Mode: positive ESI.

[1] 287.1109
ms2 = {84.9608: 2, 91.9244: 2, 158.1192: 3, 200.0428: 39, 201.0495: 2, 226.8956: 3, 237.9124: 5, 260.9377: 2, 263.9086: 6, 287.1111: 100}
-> Ion C12H16N4NaO3+, likely [M+Na]+ of C12H16N4O3; structure open. This ion alone may not settle the call. RT 99 s.
Peak assignments: 287.1111: C12H16N4NaO3+ (precursor) | 200.0428: C8H7N3NaO2+ (loss of C4H9NO)

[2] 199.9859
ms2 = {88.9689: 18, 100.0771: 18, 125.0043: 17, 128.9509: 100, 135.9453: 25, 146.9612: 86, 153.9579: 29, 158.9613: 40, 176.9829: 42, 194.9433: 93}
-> Reads as inorganic or metal-containing ion. RT 91 s.

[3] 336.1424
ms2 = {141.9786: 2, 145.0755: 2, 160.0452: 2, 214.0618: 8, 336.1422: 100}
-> Ion formula probably C16H19N5NaO2+. A better scan would help confirm this. RT 91 s.

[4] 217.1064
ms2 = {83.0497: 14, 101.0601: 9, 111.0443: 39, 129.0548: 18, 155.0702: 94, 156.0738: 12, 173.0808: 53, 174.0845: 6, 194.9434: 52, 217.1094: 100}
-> Tentatively Lactone G (AA-DEG), O=C1CCCCC(=O)OCCOCCO1 (C10H16O5, [M+H]+). A better scan would help confirm this. RT 101 s.
Peak assignments: 217.1094: C10H17O5+ (precursor) | 173.0808: C8H13O4+ (loss of C2H4O) | 129.0548: C6H9O3+ (loss of C4H8O2) | 111.0443: C6H7O2+ | 101.0601: C5H9O2+ | 83.0497: C5H7O+
Candidates for C10H16O5 [M+H]+, with the chance of each: 54% Lactone G (AA-DEG), O=C1CCCCC(=O)OCCOCCO1 | 46% none of these

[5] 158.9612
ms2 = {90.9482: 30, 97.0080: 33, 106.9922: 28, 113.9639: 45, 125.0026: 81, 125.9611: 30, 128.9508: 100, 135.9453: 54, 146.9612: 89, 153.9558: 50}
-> Reads as inorganic or metal-containing ion. RT 95 s.

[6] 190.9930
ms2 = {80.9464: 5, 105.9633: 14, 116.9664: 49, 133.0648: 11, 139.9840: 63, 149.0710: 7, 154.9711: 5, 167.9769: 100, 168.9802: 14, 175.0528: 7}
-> Reads as inorganic or metal-containing ion. RT 94 s.

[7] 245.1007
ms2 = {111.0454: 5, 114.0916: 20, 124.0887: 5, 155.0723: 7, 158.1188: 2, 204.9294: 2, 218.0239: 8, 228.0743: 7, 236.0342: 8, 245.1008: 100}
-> Ion formula probably C10H14N4NaO2+. A better scan would help confirm this. RT 95 s.
Peak assignments: 245.1008: C10H14N4NaO2+ (precursor) | 228.0743: C10H11N3NaO2+ (loss of NH3) | 114.0916: C6H12NO+ | 111.0454: C6H7O2+

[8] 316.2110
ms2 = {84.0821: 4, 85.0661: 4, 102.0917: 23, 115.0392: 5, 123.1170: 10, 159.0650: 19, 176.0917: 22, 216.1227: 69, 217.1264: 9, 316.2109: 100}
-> Tentatively COC(=O)CCC(=O)OCCN1C(C)(C)CC(O)CC1(C)C (C16H29NO5, [M+H]+). RT 89 s.
Peak assignments: 316.2109: C16H30NO5+ (precursor) | 216.1227: C10H18NO4+ | 176.0917: C7H14NO4+ | 159.0650: C7H11O4+ | 123.1170: C9H15+ | 115.0392: C5H7O3+ | 102.0917: C5H12NO+ | 85.0661: C5H9O+ | 84.0821: C5H10N+
Candidates for C16H29NO5 [M+H]+, with the chance of each: 65% COC(=O)CCC(=O)OCCN1C(C)(C)CC(O)CC1(C)C | 6% C=C(CC(=O)OC)OOCCN1C(C)(C)CC(O)CC1(C)C | 3% COC(=O)CCC(=O)OCCN1C(C)(C)CCC(O)C1(C)C | 26% none of these

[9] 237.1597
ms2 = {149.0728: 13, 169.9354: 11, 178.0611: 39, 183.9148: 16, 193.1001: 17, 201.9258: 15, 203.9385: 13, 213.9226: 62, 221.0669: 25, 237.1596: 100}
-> Ion formula probably C13H21N2O2+. This spectrum alone may not be enough to confirm it. Much of the strong signal is not assigned to this ion. RT 101 s.

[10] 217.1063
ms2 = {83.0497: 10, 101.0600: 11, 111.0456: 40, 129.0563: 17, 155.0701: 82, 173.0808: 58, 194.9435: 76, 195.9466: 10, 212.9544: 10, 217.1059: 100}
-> Tentatively Lactone G (AA-DEG), O=C1CCCCC(=O)OCCOCCO1 (C10H16O5, [M+H]+). A better scan would help confirm this. RT 89 s.
Peak assignments: 217.1059: C10H17O5+ (precursor) | 173.0808: C8H13O4+ (loss of C2H4O) | 129.0563: C6H9O3+ (loss of C4H8O2) | 111.0456: C6H7O2+ | 101.0600: C5H9O2+ | 83.0497: C5H7O+
Candidates for C10H16O5 [M+H]+, with the chance of each: 58% Lactone G (AA-DEG), O=C1CCCCC(=O)OCCOCCO1 | 42% none of these

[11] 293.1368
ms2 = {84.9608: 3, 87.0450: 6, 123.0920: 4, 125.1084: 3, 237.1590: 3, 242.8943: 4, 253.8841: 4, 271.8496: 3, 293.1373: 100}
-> Ion formula probably C15H18N4NaO+. This ion alone may not settle the call. RT 104 s.

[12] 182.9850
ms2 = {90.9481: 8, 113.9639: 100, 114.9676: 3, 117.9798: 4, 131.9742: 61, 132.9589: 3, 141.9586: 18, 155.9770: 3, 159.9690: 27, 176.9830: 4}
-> Reads as inorganic or metal-containing ion. RT 99 s.

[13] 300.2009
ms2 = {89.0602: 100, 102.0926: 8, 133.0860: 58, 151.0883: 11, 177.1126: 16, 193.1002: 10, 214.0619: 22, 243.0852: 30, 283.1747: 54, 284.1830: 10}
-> Likely Hexaethylene glycol, OCCOCCOCCOCCOCCOCCO (C12H26O7, [M+NH4]+). A better scan would help confirm this. RT 91 s.
Peak assignments: 283.1747: C12H27O7+ (loss of NH3) | 89.0602: C4H9O2+ (*CCOCCO)
Candidates for C12H26O7 [M+NH4]+, with the chance of each: 73% Hexaethylene glycol, OCCOCCOCCOCCOCCOCCO | 27% none of these

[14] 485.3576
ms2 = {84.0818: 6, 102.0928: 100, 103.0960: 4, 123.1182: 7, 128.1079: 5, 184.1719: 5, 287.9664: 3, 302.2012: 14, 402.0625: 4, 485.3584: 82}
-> Likely CC1(C)CC(OC(=O)CCC(=O)OC2CC(C)(C)N(CCO)C(C)(C)C2)CC(C)(C)N1CCO (C26H48N2O6, [M+H]+). Class: Piperidines. RT 92 s.
Peak assignments: 485.3584: C26H49N2O6+ (precursor) | 184.1719: C11H22NO+ (*C1CC(C)(C)N(CCO)C(C)(C)C1) | 128.1079: C7H14NO+ | 123.1182: C9H15+ | 102.0928: C5H12NO+ | 84.0818: C5H10N+ tetrahydropyridinium (piperidine type)
Candidates for C26H48N2O6 [M+H]+, with the chance of each: 72% CC1(C)CC(OC(=O)CCC(=O)OC2CC(C)(C)N(CCO)C(C)(C)C2)CC(C)(C)N1CCO | 4% CCON1C(C)(C)CC(OC(=O)CCC(=O)OC2CC(C)(C)N(OCC)C(C)(C)C2)CC1(C)C | 24% none of these

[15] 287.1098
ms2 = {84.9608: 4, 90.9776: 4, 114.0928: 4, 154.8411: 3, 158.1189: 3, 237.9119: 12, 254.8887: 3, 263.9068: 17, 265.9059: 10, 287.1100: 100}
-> Ion formula probably C12H16N4NaO3+. This ion alone may not settle the call. RT 92 s.

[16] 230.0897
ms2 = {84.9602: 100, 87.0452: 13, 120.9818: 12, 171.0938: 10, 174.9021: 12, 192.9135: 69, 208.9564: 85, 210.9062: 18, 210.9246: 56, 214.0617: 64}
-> Low-mass fragments fit 87.0452 C4H7O2+. No confident formula. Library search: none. RT 102 s.

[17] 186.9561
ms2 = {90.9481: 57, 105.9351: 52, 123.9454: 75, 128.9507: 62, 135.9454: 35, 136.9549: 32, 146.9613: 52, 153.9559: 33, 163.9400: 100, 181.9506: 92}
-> Reads as inorganic or metal-containing ion. RT 90 s.

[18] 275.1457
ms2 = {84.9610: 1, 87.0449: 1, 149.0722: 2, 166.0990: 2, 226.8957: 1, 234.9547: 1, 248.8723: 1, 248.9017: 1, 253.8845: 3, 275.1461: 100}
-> Composition C11H24NaO6+; not identified further. This ion alone may not settle the call. RT 102 s.

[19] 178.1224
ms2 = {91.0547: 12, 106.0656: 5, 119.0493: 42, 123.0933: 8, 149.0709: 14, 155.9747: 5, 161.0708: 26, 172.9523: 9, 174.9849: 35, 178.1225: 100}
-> Composition C11H16NO+; not identified further. RT 97 s.

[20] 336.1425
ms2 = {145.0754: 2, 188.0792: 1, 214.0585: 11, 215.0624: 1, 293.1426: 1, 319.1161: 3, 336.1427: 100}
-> Ion C16H19N5NaO2+, likely [M+Na]+ of C16H19N5O2; structure open. RT 102 s.
Peak assignments: 336.1427: C16H19N5NaO2+ (precursor) | 319.1161: C16H16N4NaO2+ (loss of NH3) | 214.0585: C9H9N3NaO2+ | 188.0792: C8H11N3NaO+

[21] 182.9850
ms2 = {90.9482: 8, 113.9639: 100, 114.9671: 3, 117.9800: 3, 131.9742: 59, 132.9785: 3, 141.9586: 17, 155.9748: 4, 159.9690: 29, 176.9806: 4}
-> Reads as inorganic or metal-containing ion. RT 94 s.

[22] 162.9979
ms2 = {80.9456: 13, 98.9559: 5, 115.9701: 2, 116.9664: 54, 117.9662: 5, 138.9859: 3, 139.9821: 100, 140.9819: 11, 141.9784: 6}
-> Reads as inorganic or metal-containing ion. RT 93 s.

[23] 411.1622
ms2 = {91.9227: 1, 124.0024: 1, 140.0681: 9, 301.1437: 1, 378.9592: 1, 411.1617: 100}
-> Composition C18H28NaO9+; not identified further. This ion alone may not settle the call. RT 103 s.

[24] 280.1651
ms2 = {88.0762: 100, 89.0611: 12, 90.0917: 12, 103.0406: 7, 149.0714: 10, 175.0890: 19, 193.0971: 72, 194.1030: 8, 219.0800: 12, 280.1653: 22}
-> Ion formula probably C14H22N3O3+. RT 102 s.
Peak assignments: 280.1653: C14H22N3O3+ (precursor) | 193.0971: C10H13N2O2+ (loss of C4H9NO) | 149.0714: C8H9N2O+ | 103.0406: C4H7O3+ | 90.0917: C4H12NO+ | 88.0762: C4H10NO+

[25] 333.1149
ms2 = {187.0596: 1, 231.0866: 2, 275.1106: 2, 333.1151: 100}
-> Ion formula probably C12H22NaO9+. RT 88 s.

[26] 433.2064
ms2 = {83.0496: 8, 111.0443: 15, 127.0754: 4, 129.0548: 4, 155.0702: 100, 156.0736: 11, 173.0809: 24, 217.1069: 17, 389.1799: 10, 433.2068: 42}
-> Tentatively 1,4,7,14,17,20-hexaoxacyclohexacosane-8,13,21,26-tetrone, O=C1CCCCC(=O)OCCOCCOC(=O)CCCCC(=O)OCCOCCO1 (C20H32O10, [M+H]+). Class: Carboxylic acids and derivatives. RT 99 s.
Peak assignments: 433.2068: C20H33O10+ (precursor) | 389.1799: C18H29O9+ (loss of C2H4O) | 217.1069: C10H17O5+ | 173.0809: C8H13O4+ | 129.0548: C6H9O3+ | 111.0443: C6H7O2+ | 83.0496: C5H7O+
Candidates for C20H32O10 [M+H]+, with the chance of each: 67% 1,4,7,14,17,20-hexaoxacyclohexacosane-8,13,21,26-tetrone, O=C1CCCCC(=O)OCCOCCOC(=O)CCCCC(=O)OCCOCCO1 | 33% none of these

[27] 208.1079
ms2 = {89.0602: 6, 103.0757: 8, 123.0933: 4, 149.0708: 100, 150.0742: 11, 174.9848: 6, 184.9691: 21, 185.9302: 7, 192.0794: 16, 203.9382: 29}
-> Ion C10H14N3O2+, likely [M+H]+ of C10H13N3O2; structure open. RT 94 s.
Peak assignments: 149.0708: C8H9N2O+ (loss of C2H5NO) | 103.0757: C5H11O2+

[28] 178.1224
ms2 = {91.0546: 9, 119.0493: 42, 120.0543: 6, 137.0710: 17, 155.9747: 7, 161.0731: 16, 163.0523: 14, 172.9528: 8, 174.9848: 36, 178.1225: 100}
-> Composition C11H16NO+; not identified further. A better scan would help confirm this. RT 92 s.

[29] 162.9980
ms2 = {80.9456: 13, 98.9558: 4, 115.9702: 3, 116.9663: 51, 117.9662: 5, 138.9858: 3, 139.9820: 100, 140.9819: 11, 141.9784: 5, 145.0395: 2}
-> Reads as inorganic or metal-containing ion. RT 98 s.

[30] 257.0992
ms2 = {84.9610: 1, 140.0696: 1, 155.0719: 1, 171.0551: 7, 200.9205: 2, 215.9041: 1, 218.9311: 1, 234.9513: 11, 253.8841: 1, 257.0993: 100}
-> Ion formula probably C10H18NaO6+. This ion alone may not settle the call. RT 103 s.

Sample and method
Organism: Homo sapiens
Acquired on: Q Exactive
Preparation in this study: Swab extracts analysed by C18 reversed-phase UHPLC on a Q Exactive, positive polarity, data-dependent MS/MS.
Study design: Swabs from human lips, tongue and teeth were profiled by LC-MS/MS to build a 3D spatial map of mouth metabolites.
Method: C18 RP-UHPLC, Q Exactive, positive mode
Material: mouth swab
Dataset: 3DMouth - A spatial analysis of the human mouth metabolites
